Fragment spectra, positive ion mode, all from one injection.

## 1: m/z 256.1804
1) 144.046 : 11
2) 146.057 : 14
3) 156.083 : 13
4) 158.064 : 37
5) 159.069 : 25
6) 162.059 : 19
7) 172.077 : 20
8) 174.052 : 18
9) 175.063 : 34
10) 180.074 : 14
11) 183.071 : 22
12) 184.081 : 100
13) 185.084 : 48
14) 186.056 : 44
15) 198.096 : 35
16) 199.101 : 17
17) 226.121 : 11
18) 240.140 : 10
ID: Probably not a sample metabolite as such: calcium adduct ion, CaC12H28N2O+. This scan alone may not settle the call. Observed at 4.0 min.

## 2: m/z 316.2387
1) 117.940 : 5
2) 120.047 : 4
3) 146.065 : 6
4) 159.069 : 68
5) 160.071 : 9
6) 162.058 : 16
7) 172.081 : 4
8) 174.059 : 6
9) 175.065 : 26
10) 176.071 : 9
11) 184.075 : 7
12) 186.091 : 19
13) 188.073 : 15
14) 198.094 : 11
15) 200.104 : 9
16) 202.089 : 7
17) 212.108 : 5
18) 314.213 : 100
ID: Probably not a sample metabolite as such: calcium adduct ion, CaC15H36N2O2+. Observed at 5.2 min.

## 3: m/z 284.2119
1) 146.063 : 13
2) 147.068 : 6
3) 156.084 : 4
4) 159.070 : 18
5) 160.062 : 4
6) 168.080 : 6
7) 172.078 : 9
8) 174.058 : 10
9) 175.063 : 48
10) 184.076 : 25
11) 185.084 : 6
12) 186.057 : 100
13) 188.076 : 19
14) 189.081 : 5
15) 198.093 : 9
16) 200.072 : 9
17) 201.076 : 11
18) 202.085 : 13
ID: Probably not a sample metabolite as such: calcium adduct ion, CaC14H32N2O+. This scan alone may not settle the call. Observed at 4.8 min.

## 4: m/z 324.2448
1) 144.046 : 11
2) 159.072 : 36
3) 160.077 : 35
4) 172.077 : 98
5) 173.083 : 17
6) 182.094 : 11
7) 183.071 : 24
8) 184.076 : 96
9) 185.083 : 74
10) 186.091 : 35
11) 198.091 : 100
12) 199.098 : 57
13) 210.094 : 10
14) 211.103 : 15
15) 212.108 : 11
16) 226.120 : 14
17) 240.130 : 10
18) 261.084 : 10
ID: Probably not a sample metabolite as such: calcium adduct ion, CaC17H36N2O+. Observed at 5.2 min.

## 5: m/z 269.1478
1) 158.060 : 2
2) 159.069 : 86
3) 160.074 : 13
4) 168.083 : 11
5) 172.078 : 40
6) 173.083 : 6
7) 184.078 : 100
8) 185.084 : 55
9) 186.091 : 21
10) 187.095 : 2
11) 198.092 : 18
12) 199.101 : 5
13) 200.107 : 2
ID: Probably not a sample metabolite as such: calcium adduct ion, CaC16H23N+. Observed at 4.5 min.

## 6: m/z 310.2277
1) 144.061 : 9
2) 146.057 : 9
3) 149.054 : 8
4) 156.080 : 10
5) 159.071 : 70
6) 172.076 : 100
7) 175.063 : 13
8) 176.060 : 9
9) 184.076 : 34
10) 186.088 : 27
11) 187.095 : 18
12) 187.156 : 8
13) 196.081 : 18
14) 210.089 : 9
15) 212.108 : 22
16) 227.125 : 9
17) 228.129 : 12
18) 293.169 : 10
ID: Probably not a sample metabolite as such: calcium adduct ion, CaC16H34N2O+. Observed at 5.1 min.

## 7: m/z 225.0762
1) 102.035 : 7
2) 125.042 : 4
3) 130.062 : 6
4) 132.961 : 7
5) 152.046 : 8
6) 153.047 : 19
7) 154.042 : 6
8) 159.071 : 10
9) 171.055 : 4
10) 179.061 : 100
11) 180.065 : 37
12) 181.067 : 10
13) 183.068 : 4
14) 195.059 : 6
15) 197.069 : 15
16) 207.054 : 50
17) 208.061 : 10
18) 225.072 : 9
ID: Tentative composition C12H9N4O+. Observed at 3.4 min.

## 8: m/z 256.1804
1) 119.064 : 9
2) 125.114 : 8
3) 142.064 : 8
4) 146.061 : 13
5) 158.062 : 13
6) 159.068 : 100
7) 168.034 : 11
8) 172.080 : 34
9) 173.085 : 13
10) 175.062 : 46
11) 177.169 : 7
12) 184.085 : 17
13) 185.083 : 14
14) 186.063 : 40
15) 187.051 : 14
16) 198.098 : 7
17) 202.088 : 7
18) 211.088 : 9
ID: Probably not a sample metabolite as such: calcium adduct ion, CaC12H28N2O+. This scan alone may not settle the call. Observed at 4.3 min.

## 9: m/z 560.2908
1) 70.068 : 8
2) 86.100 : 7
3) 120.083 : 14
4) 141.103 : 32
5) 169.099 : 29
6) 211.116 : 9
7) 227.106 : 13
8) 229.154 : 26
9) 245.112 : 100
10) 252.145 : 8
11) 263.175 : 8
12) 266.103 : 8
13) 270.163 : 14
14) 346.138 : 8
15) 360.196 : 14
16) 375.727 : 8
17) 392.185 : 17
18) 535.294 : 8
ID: Ion C24H42N5O10+, likely [M+H]+ of C24H41N5O10; structure open. This scan alone may not settle the call. Observed at 2.4 min.
Structure candidates for C24H41N5O10 [M+H]+, most likely first: 0.11 CCC(C)C(NC(=O)C(CCC(=O)O)NC(=O)C(N)C(C)O)C(=O)N1CCCC1C(=O)NC(C(=O)O)C(C)O (in silico); 0.07 CC(C)CC(NC(=O)C(CCC(=O)O)NC(=O)C(N)C(C)O)C(=O)N1CCCC1C(=O)NC(C(=O)O)C(C)O (in silico); 0.82 something else
Annotated peaks: m/z 360.196 C12H30N3O9+; m/z 346.138 C12H20N5O7+; m/z 263.175 C15H23N2O2+; m/z 245.112 C10H17N2O5+; m/z 229.154 C11H21N2O3+; m/z 227.106 C15H15O2+; m/z 169.099 C13H13+; m/z 141.103 C7H13N2O+

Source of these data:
Sample origin: Pseudomonas aeruginosa
Instrument: microTOF LC
Study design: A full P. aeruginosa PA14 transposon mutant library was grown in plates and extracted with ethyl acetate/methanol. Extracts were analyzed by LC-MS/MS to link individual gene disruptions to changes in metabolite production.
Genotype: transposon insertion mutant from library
Strain: PA14
Extract: ethyl acetate/methanol
Title: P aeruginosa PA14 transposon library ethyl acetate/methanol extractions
